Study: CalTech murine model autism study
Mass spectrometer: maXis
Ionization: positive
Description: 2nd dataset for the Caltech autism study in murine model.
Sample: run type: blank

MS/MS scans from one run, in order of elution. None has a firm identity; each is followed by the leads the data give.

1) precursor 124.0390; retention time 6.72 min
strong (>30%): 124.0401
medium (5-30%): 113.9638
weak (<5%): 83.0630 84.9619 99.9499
Best ion formula, uncertain: C6H6NO2+. This scan alone may not settle the call.

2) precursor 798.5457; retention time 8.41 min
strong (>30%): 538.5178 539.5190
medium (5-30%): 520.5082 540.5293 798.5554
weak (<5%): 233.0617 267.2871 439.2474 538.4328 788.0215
Likely the lipid PI-Cer 34:0;O3 (C40H80NO12P, [M+H]+). Estimated probability 0.74.
Assigned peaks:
520.5082: C34H66NO2+
538.5178: C34H68NO3+
798.5554: C40H81NO12P+ precursor

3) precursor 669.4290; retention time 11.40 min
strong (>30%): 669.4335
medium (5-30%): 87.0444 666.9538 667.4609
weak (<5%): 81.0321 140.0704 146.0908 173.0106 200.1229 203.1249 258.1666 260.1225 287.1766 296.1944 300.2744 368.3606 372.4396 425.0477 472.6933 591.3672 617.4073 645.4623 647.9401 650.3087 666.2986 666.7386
Not annotated.

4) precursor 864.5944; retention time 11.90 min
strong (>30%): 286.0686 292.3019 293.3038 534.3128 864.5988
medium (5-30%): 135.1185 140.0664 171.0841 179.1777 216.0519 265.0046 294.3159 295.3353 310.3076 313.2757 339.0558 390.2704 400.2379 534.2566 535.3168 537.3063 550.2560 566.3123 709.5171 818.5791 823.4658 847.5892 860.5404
Best ion formula, uncertain: C45H87NO12P+.

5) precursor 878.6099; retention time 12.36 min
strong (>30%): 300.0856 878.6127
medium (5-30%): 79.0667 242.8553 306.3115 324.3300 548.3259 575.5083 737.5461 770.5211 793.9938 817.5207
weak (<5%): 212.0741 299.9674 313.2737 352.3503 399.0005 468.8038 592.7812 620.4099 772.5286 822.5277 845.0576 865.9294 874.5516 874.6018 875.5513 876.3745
Best ion formula, uncertain: C46H89NO12P+. Estimated probability 0.57.
Assigned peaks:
313.2737: C19H37O3+
620.4099: C28H63NO11P+
737.5461: C43H78O7P+
770.5211: C38H77NO12P+
772.5286: C38H79NO12P+
878.6127: C46H89NO12P+ precursor

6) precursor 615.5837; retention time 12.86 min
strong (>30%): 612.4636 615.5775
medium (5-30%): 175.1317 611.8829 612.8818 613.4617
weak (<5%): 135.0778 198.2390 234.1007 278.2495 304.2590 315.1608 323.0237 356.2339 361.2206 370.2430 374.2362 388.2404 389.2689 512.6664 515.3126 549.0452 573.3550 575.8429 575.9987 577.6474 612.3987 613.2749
Best ion formula, uncertain: C38H76N2NaO2+. Another ion of the same compound would help confirm this.

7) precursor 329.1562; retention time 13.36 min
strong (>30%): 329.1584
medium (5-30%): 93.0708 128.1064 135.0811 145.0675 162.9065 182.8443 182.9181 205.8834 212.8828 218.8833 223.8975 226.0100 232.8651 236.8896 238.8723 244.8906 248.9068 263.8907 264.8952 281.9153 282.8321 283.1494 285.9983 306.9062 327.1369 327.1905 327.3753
Neutral losses: CH2O2 to 283.1494.

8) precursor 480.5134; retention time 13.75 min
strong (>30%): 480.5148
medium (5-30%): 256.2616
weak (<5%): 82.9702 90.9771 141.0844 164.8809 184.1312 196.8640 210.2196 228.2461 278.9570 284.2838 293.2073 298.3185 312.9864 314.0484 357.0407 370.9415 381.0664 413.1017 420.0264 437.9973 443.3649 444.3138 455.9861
Best ion formula, uncertain: C32H66NO+.

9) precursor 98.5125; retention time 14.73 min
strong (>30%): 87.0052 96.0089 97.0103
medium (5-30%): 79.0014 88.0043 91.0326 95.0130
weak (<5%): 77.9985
Not annotated.

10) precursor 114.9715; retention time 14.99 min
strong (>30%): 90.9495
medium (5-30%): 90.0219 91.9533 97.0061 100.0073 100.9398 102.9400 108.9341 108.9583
Reads as inorganic or metal-containing ion. Estimated probability 0.80.
